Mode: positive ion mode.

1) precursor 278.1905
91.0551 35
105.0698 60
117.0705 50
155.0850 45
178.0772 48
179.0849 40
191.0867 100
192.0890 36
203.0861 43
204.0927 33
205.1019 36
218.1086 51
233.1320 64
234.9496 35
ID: The ion is C20H24N+. A better scan would help confirm this. (p = 0.97). It comes off at 34 s.
Peaks: 91.0551 C7H7+; 105.0698 C8H9+; 117.0705 C9H9+; 155.0850 C12H11+; 178.0772 C14H10+•; 191.0867 C15H11+; 205.1019 C16H13+; 218.1086 C17H14+•; 233.1320 C18H17+

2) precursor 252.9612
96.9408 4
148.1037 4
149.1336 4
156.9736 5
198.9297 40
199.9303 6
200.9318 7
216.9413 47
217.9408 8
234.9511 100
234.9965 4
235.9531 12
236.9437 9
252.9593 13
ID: Likely inorganic or metal-containing ion. (p = 0.80). It comes off at 44 s.

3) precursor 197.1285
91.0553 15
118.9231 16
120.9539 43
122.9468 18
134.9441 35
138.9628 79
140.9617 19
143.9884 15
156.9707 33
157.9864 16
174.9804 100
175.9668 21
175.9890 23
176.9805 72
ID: Tentative composition C10H17N2O2+. Much of the strong signal is not assigned to this ion. It comes off at 49 s.

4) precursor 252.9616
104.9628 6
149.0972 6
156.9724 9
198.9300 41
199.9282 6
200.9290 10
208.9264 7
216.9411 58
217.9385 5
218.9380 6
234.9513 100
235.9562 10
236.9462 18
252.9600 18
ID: Likely inorganic or metal-containing ion. (p = 0.80). It comes off at 76 s.

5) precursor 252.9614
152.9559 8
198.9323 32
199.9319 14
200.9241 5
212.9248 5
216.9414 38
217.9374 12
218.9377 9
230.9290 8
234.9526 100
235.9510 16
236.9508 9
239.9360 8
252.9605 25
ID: Likely inorganic or metal-containing ion. (p = 0.80). It comes off at 78 s.

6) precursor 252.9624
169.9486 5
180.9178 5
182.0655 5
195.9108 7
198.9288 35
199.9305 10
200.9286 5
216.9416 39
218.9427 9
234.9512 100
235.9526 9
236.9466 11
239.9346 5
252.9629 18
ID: Likely inorganic or metal-containing ion. (p = 0.80). It comes off at 110 s.

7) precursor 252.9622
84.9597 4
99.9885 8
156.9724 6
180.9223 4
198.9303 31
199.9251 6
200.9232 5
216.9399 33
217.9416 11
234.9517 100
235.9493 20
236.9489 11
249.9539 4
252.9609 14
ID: Likely inorganic or metal-containing ion. (p = 0.80). It comes off at 119 s.

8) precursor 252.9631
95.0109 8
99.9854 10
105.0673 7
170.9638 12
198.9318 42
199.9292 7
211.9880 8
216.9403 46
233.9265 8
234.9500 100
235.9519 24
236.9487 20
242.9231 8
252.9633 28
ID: Likely inorganic or metal-containing ion. (p = 0.65). It comes off at 150 s.

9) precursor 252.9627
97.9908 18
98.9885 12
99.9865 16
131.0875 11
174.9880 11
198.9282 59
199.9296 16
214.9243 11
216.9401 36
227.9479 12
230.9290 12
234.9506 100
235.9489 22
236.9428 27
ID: Likely inorganic or metal-containing ion. (p = 0.65). It comes off at 177 s.

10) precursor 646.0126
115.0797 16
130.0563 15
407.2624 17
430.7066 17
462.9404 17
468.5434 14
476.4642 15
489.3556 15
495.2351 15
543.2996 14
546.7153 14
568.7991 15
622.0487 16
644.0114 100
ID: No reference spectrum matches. No confident formula. It comes off at 253 s.

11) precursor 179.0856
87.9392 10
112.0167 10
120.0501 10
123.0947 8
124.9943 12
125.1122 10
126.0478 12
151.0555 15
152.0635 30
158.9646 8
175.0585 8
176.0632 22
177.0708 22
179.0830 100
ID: Tentative composition C14H11+. It comes off at 270 s.

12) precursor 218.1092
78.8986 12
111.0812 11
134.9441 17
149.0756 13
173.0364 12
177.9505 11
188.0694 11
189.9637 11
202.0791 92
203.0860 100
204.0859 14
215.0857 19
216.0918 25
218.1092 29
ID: Likely metal adduct ion. (p = 0.51). It comes off at 271 s.

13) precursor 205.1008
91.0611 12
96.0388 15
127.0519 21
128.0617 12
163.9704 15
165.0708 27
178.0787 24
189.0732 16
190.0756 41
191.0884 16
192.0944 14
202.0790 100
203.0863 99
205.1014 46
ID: Tentative composition C16H13+. A better scan would help confirm this. It comes off at 272 s.

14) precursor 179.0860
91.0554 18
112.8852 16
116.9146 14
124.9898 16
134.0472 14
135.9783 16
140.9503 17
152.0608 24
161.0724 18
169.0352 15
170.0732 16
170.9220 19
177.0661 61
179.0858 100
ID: Tentative composition C14H11+. A better scan would help confirm this. It comes off at 278 s.

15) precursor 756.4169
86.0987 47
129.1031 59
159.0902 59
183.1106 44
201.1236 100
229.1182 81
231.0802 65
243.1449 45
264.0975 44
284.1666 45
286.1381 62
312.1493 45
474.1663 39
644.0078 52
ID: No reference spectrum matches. No confident formula. Fragments with one fitting formula: 129.1031 C6H13N2O+. It comes off at 356 s.

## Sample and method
MS platform: maXis
Study design: Fecal metabolomics of young male mice given human milk oligosaccharides or related oligosaccharides (2FL, 3SL, 6SL, GOS, pooled HMO) in drinking water. Feces were sampled before, during and after treatment to follow the metabolic effect over time.
Sample metadata: method: C18 reverse phase, positive ESI LC-MS/MS; run type: blank
Keywords: Metabolomics
Accession: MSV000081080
